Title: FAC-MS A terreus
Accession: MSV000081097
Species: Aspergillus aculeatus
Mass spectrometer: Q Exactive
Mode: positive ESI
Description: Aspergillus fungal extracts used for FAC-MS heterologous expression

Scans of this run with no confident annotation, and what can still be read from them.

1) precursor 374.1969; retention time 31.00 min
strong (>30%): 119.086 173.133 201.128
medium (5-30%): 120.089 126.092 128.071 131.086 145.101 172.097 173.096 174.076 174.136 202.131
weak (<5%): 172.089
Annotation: Low-mass fragments fit 173.133 C13H17+, 145.101 C11H13+, 131.086 C10H11+, 128.071 C6H10NO2+, 126.092 C7H12NO+, 119.086 C9H11+.

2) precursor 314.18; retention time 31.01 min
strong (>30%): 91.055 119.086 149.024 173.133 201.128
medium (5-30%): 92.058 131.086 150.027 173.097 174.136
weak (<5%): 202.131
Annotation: Low-mass fragments fit 119.086 C9H11+, 91.055 C7H7+.

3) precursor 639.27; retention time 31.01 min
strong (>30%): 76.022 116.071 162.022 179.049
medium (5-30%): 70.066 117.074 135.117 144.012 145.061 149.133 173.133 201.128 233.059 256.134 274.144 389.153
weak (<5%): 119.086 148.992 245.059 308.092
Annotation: Low-mass fragments fit 173.133 C13H17+, 145.061 C5H9N2O3+, 116.071 C5H10NO2+, 70.066 C4H8N+.

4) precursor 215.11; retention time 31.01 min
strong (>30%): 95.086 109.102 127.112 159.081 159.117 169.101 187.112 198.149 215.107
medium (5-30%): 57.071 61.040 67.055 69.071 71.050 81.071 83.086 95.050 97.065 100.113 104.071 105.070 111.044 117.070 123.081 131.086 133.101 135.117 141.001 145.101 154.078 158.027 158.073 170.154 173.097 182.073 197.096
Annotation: Low-mass fragments fit 123.081 C8H11O+, 111.044 C6H7O2+, 109.102 C8H13+, 104.071 C4H10NO2+, 97.065 C6H9O+, 95.086 C7H11+, 95.050 C6H7O+, 83.086 C6H11+, 81.071 C6H9+, 71.050 C4H7O+, 69.071 C5H9+, 67.055 C5H7+, 57.071 C4H9+.

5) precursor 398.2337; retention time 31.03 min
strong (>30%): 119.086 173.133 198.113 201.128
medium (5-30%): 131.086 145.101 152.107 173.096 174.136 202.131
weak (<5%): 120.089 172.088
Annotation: Low-mass fragments fit 173.133 C13H17+, 145.101 C11H13+, 131.086 C10H11+, 119.086 C9H11+.

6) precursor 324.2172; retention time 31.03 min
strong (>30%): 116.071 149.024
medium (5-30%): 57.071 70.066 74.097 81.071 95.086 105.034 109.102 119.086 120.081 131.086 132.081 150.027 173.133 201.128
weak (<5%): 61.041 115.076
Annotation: Low-mass fragments fit 173.133 C13H17+, 132.081 C9H10N+, 131.086 C10H11+, 120.081 C8H10N+, 119.086 C9H11+, 116.071 C5H10NO2+, 109.102 C8H13+, 95.086 C7H11+, 81.071 C6H9+, 74.097 C4H12N+, 70.066 C4H8N+, 57.071 C4H9+.

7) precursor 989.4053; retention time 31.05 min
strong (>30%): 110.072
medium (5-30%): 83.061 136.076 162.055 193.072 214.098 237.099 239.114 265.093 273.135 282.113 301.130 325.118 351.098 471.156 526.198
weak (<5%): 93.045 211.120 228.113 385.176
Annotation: Low-mass fragments fit 110.072 C5H8N3+, 83.061 C4H7N2+.

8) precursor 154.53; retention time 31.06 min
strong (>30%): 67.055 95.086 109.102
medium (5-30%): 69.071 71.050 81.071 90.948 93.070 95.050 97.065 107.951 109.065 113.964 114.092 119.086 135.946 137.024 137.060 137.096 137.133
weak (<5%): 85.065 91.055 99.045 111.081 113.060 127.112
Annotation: Unassigned.

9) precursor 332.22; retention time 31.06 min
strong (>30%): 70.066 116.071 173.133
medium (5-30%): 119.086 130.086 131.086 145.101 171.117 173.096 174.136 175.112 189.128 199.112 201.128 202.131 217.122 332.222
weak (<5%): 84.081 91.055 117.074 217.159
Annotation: Low-mass fragments fit 131.086 C10H11+, 119.086 C9H11+, 116.071 C5H10NO2+, 70.066 C4H8N+.

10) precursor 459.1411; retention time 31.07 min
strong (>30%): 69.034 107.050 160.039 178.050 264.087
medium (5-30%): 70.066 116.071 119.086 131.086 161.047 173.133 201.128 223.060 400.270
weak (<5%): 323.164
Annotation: Low-mass fragments fit 173.133 C13H17+, 131.086 C10H11+, 119.086 C9H11+, 116.071 C5H10NO2+, 107.050 C7H7O+, 70.066 C4H8N+, 69.034 C4H5O+.

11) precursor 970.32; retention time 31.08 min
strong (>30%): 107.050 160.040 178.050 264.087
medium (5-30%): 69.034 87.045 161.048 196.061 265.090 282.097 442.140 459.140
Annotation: Low-mass fragments fit 107.050 C7H7O+, 87.045 C4H7O2+, 69.034 C4H5O+.

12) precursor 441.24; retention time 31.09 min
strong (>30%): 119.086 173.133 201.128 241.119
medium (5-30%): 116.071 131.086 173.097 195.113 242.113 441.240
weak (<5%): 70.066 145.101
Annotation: Low-mass fragments fit 173.133 C13H17+, 131.086 C10H11+, 119.086 C9H11+, 116.071 C5H10NO2+.

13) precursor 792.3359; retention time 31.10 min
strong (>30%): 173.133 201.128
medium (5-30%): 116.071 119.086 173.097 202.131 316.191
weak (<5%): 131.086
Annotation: Low-mass fragments fit 173.133 C13H17+, 119.086 C9H11+, 116.071 C5H10NO2+.

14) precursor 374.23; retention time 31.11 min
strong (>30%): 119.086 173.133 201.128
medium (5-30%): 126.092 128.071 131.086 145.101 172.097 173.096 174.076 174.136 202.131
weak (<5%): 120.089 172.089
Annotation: Low-mass fragments fit 173.133 C13H17+, 145.101 C11H13+, 131.086 C10H11+, 126.092 C7H12NO+, 119.086 C9H11+.

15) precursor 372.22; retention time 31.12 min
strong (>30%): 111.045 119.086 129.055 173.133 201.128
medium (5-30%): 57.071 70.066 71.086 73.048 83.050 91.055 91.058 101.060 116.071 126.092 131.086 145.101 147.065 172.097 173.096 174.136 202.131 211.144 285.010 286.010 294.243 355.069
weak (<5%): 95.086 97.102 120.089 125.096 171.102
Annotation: Low-mass fragments fit 173.133 C13H17+, 145.101 C11H13+, 131.086 C10H11+, 129.055 C6H9O3+, 126.092 C7H12NO+, 119.086 C9H11+, 116.071 C5H10NO2+, 111.045 C6H7O2+, 101.060 C5H9O2+, 91.055 C7H7+, 83.050 C5H7O+, 71.086 C5H11+, 70.066 C4H8N+, 57.071 C4H9+.
